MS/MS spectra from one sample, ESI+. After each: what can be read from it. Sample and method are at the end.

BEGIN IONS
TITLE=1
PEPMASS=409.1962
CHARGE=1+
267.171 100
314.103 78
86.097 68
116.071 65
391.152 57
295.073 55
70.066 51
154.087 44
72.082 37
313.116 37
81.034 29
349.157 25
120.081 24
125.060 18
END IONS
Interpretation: Ion formula probably C20H29N2O7+. Another ion of the same compound would help confirm this. (p = 0.68). RT 9.1 min.
Peak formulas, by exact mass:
- 70.066 = C4H8N+
- 72.082 = C4H10N+
- 81.034 = C5H5O+
- 86.097 = C5H12N+
- 116.071 = C5H10NO2+
- 120.081 = C8H10N+
- 125.060 = C7H9O2+
- 154.087 = C8H12NO2+
- 267.171 = C14H23N2O3+
- 313.116 = C14H19NO7+•
- 314.103 = C17H16NO5+ (loss of C3H13NO2)

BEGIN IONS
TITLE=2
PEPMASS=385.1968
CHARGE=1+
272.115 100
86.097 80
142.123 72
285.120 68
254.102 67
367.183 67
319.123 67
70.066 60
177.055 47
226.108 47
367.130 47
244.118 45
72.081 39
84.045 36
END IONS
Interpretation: By mass alone: 142.123 C8H16NO+, 86.097 C5H12N+, 84.045 C4H6NO+, 72.081 C4H10N+, 70.066 C4H8N+. Often a marker: 86.097 (leucine or isoleucine immonium), 84.045 (glutamate or glutamine fragment), 70.066 (proline immonium); isomers are possible. RT 9.1 min.

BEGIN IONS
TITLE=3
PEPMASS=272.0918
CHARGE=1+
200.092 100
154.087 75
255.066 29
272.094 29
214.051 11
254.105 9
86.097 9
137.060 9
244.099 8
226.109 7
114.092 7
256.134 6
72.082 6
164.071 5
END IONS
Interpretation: Ion formula probably C15H14NO4+. RT 9.1 min.

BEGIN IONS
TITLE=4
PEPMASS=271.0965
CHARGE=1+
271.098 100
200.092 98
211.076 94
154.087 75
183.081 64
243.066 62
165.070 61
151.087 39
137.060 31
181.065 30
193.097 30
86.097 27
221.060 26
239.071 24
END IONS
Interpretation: Losses from the precursor: C2H4 to 243.066, CH4O to 239.071, C2H4O2 to 211.076. By mass alone: 154.087 C8H12NO2+, 151.087 C8H11N2O+, 86.097 C5H12N+. Often a marker: 86.097 (leucine or isoleucine immonium); isomers are possible. RT 9.1 min.

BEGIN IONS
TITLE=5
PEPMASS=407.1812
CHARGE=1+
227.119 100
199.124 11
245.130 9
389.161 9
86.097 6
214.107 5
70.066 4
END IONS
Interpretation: Ion formula probably C20H27N2O7+. This scan alone may not settle the call. (p = 0.73). RT 9.1 min.
Peak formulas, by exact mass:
- 70.066 = C4H8N+
- 86.097 = C5H12N+
- 199.124 = C13H15N2+
- 214.107 = C10H16NO4+
- 227.119 = C14H15N2O+
- 245.130 = C14H17N2O2+

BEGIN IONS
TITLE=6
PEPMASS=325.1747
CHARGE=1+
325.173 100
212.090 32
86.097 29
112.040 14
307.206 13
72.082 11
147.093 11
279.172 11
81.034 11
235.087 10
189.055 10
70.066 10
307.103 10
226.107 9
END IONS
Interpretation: By mass alone: 147.093 C9H11N2+, 112.040 C5H6NO2+, 86.097 C5H12N+, 81.034 C5H5O+, 72.082 C4H10N+, 70.066 C4H8N+. Often a marker: 86.097 (leucine or isoleucine immonium), 70.066 (proline immonium); isomers are possible. RT 9.1 min.

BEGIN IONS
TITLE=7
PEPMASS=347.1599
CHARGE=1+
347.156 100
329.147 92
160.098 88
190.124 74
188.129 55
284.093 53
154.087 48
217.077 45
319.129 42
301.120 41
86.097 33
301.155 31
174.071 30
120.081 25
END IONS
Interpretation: Losses from the precursor: C2H6O to 301.120. By mass alone: 160.098 C7H14NO3+, 154.087 C8H12NO2+, 120.081 C8H10N+, 86.097 C5H12N+. Often a marker: 120.081 (phenylalanine immonium), 86.097 (leucine or isoleucine immonium); isomers are possible. RT 9.1 min.

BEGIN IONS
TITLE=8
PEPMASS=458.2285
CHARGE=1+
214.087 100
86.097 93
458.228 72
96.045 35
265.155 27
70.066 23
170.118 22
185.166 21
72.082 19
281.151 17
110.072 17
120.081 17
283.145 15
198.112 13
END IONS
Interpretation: Ion formula probably C24H32N3O6+. (p = 0.72). RT 9.1 min.
Peak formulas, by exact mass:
- 70.066 = C4H8N+
- 72.082 = C4H10N+
- 86.097 = C5H12N+
- 96.045 = C5H6NO+
- 110.072 = C5H8N3+
- 120.081 = C8H10N+
- 170.118 = C9H16NO2+
- 185.166 = C10H21N2O+
- 214.087 = C13H12NO2+
- 265.155 = C14H21N2O3+
- 281.151 = C14H21N2O4+
- 283.145 = C17H19N2O2+
- 458.228 = C24H32N3O6+ precursor

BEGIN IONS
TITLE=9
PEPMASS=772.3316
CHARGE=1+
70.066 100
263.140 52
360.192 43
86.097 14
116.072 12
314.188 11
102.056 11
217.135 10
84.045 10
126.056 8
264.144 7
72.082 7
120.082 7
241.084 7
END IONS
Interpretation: By mass alone: 126.056 C6H8NO2+, 120.082 C8H10N+, 116.072 C5H10NO2+, 102.056 C4H8NO2+, 86.097 C5H12N+, 84.045 C4H6NO+, 72.082 C4H10N+, 70.066 C4H8N+. Often a marker: 70.066 (proline immonium); isomers are possible. RT 9.1 min.

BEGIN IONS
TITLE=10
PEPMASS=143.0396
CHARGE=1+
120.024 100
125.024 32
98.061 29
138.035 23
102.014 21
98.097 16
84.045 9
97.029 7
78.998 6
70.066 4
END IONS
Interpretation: By mass alone: 98.061 C5H8NO+, 84.045 C4H6NO+. RT 9.1 min.

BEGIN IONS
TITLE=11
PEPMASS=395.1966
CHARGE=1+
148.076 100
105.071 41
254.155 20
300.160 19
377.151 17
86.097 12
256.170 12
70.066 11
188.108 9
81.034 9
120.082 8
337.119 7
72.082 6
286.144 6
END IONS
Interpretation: Tentative formulas, best first: C23H27N2O4+ 0.73. Top candidate: [M+H]+ of C23H26N2O4. If C23H27N2O4+: fragments: 337.119 C19H17N2O4+, 300.160 C18H22NO3+, 256.170 C17H22NO+, 254.155 C17H20NO+, 188.108 C12H14NO+, 148.076 C9H10NO+, 120.082 C8H10N+, 105.071 C8H9+, 86.097 C5H12N+, 81.034 C5H5O+, 72.082 C4H10N+, 70.066 C4H8N+. RT 9.1 min.

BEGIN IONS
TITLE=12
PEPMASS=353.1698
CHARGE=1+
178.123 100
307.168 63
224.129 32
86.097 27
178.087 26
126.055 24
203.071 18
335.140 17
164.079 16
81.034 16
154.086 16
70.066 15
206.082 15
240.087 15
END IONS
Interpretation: Losses from the precursor: C5H7NO3 to 224.129. By mass alone: 126.055 C6H8NO2+, 86.097 C5H12N+, 81.034 C5H5O+, 70.066 C4H8N+. Often a marker: 86.097 (leucine or isoleucine immonium), 70.066 (proline immonium); isomers are possible. RT 9.1 min.

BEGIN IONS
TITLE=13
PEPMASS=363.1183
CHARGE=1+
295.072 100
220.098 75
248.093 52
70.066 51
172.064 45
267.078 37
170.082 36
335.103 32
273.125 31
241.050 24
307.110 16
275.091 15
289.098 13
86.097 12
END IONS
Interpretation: Ion formula probably C17H19N2O7+. (p = 0.63). RT 9.1 min.
Peak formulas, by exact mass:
- 70.066 = C4H8N+
- 86.097 = C5H12N+
- 170.082 = C8H12NO3+
- 172.064 = C10H8N2O+•
- 220.098 = C12H14NO3+
- 241.050 = C14H9O4+
- 248.093 = C13H14NO4+
- 267.078 = C15H11N2O3+ (loss of C2H8O4)
- 273.125 = C15H17N2O3+ (loss of C2H2O4)
- 295.072 = C16H11N2O4+ (loss of CH8O3)
- 335.103 = C16H17NO7+•

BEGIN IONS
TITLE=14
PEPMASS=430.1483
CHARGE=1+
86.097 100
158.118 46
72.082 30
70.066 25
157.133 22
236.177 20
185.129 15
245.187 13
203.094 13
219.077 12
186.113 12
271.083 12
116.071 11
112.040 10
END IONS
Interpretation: By mass alone: 158.118 C8H16NO2+, 116.071 C5H10NO2+, 112.040 C5H6NO2+, 86.097 C5H12N+, 72.082 C4H10N+, 70.066 C4H8N+. Often a marker: 86.097 (leucine or isoleucine immonium), 70.066 (proline immonium); isomers are possible. RT 9.1 min.

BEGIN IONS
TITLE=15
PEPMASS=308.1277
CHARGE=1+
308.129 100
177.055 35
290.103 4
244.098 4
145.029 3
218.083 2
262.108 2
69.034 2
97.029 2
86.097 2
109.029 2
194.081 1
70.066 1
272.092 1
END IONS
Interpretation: Tentative formulas, best first: C19H18NO3+ 0.66. Top candidate: [M+H]+ of C19H17NO3. If C19H18NO3+: main product ions: 244.098 C14H14NO3+, 218.083 C12H12NO3+, 194.081 C10H12NO3+, 177.055 C10H9O3+, 145.029 C9H5O2+, 109.029 C6H5O2+, 97.029 C5H5O2+, 70.066 C4H8N+, 69.034 C4H5O+. RT 9.1 min.

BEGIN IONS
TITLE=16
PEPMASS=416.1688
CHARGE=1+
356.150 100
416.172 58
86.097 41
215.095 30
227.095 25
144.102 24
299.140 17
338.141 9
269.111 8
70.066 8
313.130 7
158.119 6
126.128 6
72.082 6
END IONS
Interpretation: Losses from the precursor: C2H4O2 to 356.150. By mass alone: 158.119 C8H16NO2+, 144.102 C7H14NO2+, 126.128 C8H16N+, 86.097 C5H12N+, 72.082 C4H10N+, 70.066 C4H8N+. Often a marker: 86.097 (leucine or isoleucine immonium); isomers are possible. RT 9.1 min.

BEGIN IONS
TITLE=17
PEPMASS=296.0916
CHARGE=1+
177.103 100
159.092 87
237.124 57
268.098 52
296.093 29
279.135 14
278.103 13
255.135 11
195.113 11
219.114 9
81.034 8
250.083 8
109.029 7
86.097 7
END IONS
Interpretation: Composition C17H14NO4+; not identified further. This scan alone may not settle the call. Some main peaks are unassigned, so the spectrum may be mixed. RT 9.1 min.

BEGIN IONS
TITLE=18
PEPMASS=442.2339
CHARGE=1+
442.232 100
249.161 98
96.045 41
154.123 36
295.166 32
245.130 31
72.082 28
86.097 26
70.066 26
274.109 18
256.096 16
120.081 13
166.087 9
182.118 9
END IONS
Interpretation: Tentative formulas, best first: C24H32N3O5+ 0.67. Top candidate: [M+H]+ of C24H31N3O5. If C24H32N3O5+: fragments: 295.166 C15H23N2O4+, 274.109 C15H16NO4+, 249.161 C14H21N2O2+, 245.130 C14H17N2O2+, 182.118 C10H16NO2+, 166.087 C9H12NO2+, 154.123 C9H16NO+, 120.081 C8H10N+, 96.045 C5H6NO+, 86.097 C5H12N+, 72.082 C4H10N+, 70.066 C4H8N+. RT 9.1 min.

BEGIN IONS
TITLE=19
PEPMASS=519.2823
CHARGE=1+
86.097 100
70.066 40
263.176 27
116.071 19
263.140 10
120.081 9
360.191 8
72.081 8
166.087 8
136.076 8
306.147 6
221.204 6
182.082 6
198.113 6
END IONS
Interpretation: By mass alone: 136.076 C8H10NO+, 120.081 C8H10N+, 116.071 C5H10NO2+, 86.097 C5H12N+, 72.081 C4H10N+, 70.066 C4H8N+. Often a marker: 86.097 (leucine or isoleucine immonium), 70.066 (proline immonium); isomers are possible. RT 9.1 min.

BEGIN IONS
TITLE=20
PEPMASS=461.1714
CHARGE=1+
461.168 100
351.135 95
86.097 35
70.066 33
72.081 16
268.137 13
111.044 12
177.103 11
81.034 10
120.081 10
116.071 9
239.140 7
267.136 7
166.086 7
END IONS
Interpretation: By mass alone: 120.081 C8H10N+, 116.071 C5H10NO2+, 111.044 C6H7O2+, 86.097 C5H12N+, 81.034 C5H5O+, 72.081 C4H10N+, 70.066 C4H8N+. Often a marker: 86.097 (leucine or isoleucine immonium), 70.066 (proline immonium); isomers are possible. RT 9.1 min.

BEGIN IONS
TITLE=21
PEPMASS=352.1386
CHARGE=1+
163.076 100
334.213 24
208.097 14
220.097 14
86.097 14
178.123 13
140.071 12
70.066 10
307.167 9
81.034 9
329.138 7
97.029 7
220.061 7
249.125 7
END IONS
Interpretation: Ion formula probably C17H22NO7+. This scan alone may not settle the call. (p = 0.79). RT 9.1 min.
Peak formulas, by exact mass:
- 70.066 = C4H8N+
- 81.034 = C5H5O+
- 86.097 = C5H12N+
- 97.029 = C5H5O2+
- 140.071 = C7H10NO2+
- 163.076 = C10H11O2+
- 178.123 = C11H16NO+
- 208.097 = C11H14NO3+
- 220.061 = C11H10NO4+

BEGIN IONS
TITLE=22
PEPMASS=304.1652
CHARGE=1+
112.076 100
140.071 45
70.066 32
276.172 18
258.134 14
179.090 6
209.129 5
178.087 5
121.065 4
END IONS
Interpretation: Ion formula probably C16H22N3O3+. (p = 0.65). RT 9.1 min.
Peak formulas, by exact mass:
- 70.066 = C4H8N+
- 112.076 = C6H10NO+
- 121.065 = C8H9O+
- 140.071 = C7H10NO2+
- 178.087 = C10H12NO2+
- 209.129 = C11H17N2O2+ (loss of C5H5NO)
- 276.172 = C15H22N3O2+ (loss of CO)
Structure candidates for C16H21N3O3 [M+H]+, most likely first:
- CC(=O)N1CCCC1C(=O)NC(Cc1ccccc1)C(N)=O 0.17
- none of these 0.83

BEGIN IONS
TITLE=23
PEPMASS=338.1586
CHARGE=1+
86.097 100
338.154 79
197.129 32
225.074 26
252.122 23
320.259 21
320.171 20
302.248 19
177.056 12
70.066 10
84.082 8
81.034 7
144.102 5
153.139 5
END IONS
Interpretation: By mass alone: 144.102 C7H14NO2+, 86.097 C5H12N+, 84.082 C5H10N+, 81.034 C5H5O+, 70.066 C4H8N+. Often a marker: 86.097 (leucine or isoleucine immonium); isomers are possible. RT 9.1 min.

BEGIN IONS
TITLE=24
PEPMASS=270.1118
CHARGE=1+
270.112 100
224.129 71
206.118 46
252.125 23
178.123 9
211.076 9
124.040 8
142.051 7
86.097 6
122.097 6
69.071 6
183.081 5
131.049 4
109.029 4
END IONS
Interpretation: Probably not a sample metabolite as such: calcium adduct ion, CaC10H20N3O3+. (p = 0.57). RT 9.1 min.

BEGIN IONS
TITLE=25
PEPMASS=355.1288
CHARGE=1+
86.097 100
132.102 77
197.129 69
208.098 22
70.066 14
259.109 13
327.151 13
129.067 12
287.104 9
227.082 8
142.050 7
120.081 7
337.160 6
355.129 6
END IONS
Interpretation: Tentative formulas, best first: C19H19N2O5+ 0.88. Top candidate: [M+H]+ of C19H18N2O5. If C19H19N2O5+: main product ions: 287.104 C15H15N2O4+, 259.109 C14H15N2O3+, 227.082 C13H11N2O2+, 208.098 C11H14NO3+, 142.050 C6H8NO3+, 129.067 C5H9N2O2+, 120.081 C8H10N+, 86.097 C5H12N+, 70.066 C4H8N+. RT 9.1 min.

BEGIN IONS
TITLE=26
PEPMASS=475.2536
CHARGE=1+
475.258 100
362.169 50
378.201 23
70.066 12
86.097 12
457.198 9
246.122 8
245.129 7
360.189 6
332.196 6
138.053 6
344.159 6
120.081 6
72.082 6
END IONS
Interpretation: By mass alone: 120.081 C8H10N+, 86.097 C5H12N+, 72.082 C4H10N+, 70.066 C4H8N+. Often a marker: 86.097 (leucine or isoleucine immonium), 70.066 (proline immonium); isomers are possible. RT 9.1 min.

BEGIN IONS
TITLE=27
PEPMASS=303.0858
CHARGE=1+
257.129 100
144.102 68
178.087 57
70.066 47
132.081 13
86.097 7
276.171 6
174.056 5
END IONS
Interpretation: By mass alone: 144.102 C7H14NO2+, 132.081 C9H10N+, 86.097 C5H12N+, 70.066 C4H8N+. Often a marker: 70.066 (proline immonium); isomers are possible. RT 9.1 min.

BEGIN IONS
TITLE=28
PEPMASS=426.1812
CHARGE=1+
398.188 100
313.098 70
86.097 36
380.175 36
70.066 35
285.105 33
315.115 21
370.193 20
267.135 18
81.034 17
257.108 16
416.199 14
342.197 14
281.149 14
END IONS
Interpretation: Losses from the precursor: CO to 398.188. By mass alone: 86.097 C5H12N+, 81.034 C5H5O+, 70.066 C4H8N+. Often a marker: 86.097 (leucine or isoleucine immonium), 70.066 (proline immonium); isomers are possible. RT 9.1 min.

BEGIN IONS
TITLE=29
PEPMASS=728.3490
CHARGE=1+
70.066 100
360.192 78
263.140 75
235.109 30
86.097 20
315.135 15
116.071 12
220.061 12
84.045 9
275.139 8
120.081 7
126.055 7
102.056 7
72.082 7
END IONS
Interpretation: By mass alone: 126.055 C6H8NO2+, 120.081 C8H10N+, 116.071 C5H10NO2+, 102.056 C4H8NO2+, 86.097 C5H12N+, 84.045 C4H6NO+, 72.082 C4H10N+, 70.066 C4H8N+. Often a marker: 86.097 (leucine or isoleucine immonium), 70.066 (proline immonium); isomers are possible. RT 9.1 min.

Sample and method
Source given for the study: cereal vinegar sediment (food)
Acquired on: Q Exactive HF-X
Study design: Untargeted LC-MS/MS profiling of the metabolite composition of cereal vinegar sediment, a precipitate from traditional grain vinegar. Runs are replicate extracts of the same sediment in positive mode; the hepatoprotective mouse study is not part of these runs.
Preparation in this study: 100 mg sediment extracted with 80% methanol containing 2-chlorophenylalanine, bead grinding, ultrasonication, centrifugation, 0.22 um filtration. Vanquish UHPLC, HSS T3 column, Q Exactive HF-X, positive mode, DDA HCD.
Material: cereal vinegar sediment
Extract: 80% methanol
Method: positive mode, HSS T3, Q Exactive HF-X
Title: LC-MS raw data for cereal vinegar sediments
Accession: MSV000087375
